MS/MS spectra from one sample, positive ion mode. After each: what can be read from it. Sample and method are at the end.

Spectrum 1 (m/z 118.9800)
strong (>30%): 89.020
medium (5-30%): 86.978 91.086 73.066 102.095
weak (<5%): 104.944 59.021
Reads as inorganic or metal-containing ion. This scan alone may not settle the call. Estimated probability 0.78. Retention time: 843 s.

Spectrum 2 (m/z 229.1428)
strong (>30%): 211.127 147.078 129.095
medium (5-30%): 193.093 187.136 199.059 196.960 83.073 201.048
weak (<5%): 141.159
Tentative composition C12H21O4+. This scan alone may not settle the call. Much of the strong signal is not assigned to this ion. Retention time: 837 s.

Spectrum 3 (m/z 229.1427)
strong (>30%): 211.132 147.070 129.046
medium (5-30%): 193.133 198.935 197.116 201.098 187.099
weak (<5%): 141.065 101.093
Tentative composition C12H21O4+. This scan alone may not settle the call. Much of the strong signal is not assigned to this ion. Retention time: 836 s.

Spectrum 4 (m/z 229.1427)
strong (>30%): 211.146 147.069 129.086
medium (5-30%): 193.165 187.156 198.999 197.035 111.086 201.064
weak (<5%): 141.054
Tentative composition C12H21O4+. This scan alone may not settle the call. Much of the strong signal is not assigned to this ion. Retention time: 834 s.

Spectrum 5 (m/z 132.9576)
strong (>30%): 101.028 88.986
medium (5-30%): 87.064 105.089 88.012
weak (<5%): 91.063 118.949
Reads as inorganic or metal-containing ion. This scan alone may not settle the call. Estimated probability 0.68. Retention time: 840 s.

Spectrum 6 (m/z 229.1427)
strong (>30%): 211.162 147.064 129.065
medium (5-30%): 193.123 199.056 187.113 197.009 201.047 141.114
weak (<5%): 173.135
Ion formula C12H21O4+; adduct and structure open. This scan alone may not settle the call. Much of the strong signal is not assigned to this ion. Retention time: 838 s.

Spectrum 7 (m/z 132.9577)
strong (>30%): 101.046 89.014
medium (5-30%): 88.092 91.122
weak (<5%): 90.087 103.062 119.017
Reads as inorganic or metal-containing ion. This scan alone may not settle the call. Estimated probability 0.75. Retention time: 837 s.

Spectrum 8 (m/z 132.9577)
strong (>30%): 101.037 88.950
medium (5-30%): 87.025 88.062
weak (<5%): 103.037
Reads as inorganic or metal-containing ion. This scan alone may not settle the call. Estimated probability 0.74. Retention time: 838 s.

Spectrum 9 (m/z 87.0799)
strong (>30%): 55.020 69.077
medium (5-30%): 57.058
Tentative composition C5H11O+. Much of the strong signal is not assigned to this ion. Retention time: 841 s.

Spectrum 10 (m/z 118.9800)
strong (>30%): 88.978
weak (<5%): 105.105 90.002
Reads as inorganic or metal-containing ion. This scan alone may not settle the call. Estimated probability 0.78. Retention time: 837 s.

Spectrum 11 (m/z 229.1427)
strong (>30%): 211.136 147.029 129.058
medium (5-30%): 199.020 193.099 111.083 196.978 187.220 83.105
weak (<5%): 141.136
Tentative composition C12H21O4+. This scan alone may not settle the call. Much of the strong signal is not assigned to this ion. Retention time: 843 s.

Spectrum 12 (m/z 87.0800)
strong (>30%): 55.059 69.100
Ion formula C5H11O+; adduct and structure open. This scan alone may not settle the call. Much of the strong signal is not assigned to this ion. Retention time: 835 s.

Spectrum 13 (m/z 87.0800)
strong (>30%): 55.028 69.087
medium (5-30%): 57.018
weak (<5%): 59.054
Tentative composition C5H11O+. This scan alone may not settle the call. Much of the strong signal is not assigned to this ion. Retention time: 842 s.

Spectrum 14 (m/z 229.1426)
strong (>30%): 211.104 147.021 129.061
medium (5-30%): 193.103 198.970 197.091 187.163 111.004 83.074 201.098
Tentative composition C12H21O4+. This scan alone may not settle the call. Much of the strong signal is not assigned to this ion. Retention time: 840 s.

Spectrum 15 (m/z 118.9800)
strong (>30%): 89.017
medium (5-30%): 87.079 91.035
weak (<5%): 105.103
Reads as inorganic or metal-containing ion. This scan alone may not settle the call. Estimated probability 0.78. Retention time: 838 s.

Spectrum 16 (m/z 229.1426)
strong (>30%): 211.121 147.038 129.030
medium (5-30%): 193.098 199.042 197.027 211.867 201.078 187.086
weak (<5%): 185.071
Tentative composition C12H21O4+. This scan alone may not settle the call. Much of the strong signal is not assigned to this ion. Retention time: 842 s.

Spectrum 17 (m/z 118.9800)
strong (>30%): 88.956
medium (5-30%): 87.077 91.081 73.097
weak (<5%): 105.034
Reads as inorganic or metal-containing ion. This scan alone may not settle the call. Estimated probability 0.78. Retention time: 834 s.

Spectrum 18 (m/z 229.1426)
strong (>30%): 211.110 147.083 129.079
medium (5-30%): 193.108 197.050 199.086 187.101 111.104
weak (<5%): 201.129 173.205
Tentative composition C12H21O4+. This scan alone may not settle the call. Much of the strong signal is not assigned to this ion. Retention time: 841 s.

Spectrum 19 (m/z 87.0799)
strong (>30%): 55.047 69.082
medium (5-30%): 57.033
Ion formula C5H11O+; adduct and structure open. This scan alone may not settle the call. Much of the strong signal is not assigned to this ion. Retention time: 840 s.

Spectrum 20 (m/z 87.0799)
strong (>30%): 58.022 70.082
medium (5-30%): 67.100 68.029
Ion formula C5H11O+; adduct and structure open. This scan alone may not settle the call. Much of the strong signal is not assigned to this ion. Retention time: 838 s.

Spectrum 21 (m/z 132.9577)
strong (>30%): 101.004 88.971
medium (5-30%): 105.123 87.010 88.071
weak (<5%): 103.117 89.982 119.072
Reads as inorganic or metal-containing ion. This scan alone may not settle the call. Estimated probability 0.74. Retention time: 835 s.

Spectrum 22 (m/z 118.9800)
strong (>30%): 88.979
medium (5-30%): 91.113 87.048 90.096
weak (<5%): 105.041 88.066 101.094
Reads as inorganic or metal-containing ion. This scan alone may not settle the call. Estimated probability 0.78. Retention time: 832 s.

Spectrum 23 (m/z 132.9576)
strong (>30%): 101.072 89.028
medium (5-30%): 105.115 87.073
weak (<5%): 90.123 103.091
Reads as inorganic or metal-containing ion. This scan alone may not settle the call. Estimated probability 0.74. Retention time: 839 s.

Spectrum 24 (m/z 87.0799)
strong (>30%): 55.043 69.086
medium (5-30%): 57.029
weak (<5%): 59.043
Ion formula C5H11O+; adduct and structure open. This scan alone may not settle the call. Much of the strong signal is not assigned to this ion. Retention time: 839 s.

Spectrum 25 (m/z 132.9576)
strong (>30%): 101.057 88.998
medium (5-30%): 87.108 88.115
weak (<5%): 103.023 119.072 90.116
Reads as inorganic or metal-containing ion. This scan alone may not settle the call. Estimated probability 0.70. Retention time: 843 s.

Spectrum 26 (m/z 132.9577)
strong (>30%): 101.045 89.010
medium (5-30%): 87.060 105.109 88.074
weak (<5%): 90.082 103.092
Reads as inorganic or metal-containing ion. This scan alone may not settle the call. Estimated probability 0.71. Retention time: 836 s.

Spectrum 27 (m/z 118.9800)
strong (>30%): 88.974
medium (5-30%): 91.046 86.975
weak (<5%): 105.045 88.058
Reads as inorganic or metal-containing ion. Estimated probability 0.80. Retention time: 833 s.

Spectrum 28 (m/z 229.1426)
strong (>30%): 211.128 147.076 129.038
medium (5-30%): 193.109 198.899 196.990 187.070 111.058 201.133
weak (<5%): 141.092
Tentative composition C12H21O4+. This scan alone may not settle the call. Retention time: 839 s.

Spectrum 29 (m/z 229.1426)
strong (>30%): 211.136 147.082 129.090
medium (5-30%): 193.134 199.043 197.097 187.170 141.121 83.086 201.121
Tentative composition C12H21O4+. Retention time: 833 s.

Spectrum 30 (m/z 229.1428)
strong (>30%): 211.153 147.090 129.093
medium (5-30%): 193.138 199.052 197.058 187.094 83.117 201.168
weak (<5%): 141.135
Tentative composition C12H21O4+. This scan alone may not settle the call. Much of the strong signal is not assigned to this ion. Retention time: 835 s.

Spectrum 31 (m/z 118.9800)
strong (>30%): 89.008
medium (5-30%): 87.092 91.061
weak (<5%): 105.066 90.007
Reads as inorganic or metal-containing ion. This scan alone may not settle the call. Estimated probability 0.78. Retention time: 840 s.

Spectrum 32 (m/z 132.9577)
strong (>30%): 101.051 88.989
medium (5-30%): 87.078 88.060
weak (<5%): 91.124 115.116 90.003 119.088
Reads as inorganic or metal-containing ion. This scan alone may not settle the call. Estimated probability 0.68. Retention time: 844 s.

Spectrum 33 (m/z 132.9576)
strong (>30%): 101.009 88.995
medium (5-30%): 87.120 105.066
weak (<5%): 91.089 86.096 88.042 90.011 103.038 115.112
Reads as inorganic or metal-containing ion. This scan alone may not settle the call. Estimated probability 0.74. Retention time: 833 s.

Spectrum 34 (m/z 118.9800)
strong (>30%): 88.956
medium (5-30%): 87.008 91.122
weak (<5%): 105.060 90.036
Reads as inorganic or metal-containing ion. This scan alone may not settle the call. Estimated probability 0.78. Retention time: 838 s.

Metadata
Organism: Homo sapiens
MS platform: LTQ Orbitrap Velos (Thermo Scientific)
Material: maternal plasma
Dataset: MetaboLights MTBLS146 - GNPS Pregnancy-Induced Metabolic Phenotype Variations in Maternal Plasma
Tags: Homo sapiens
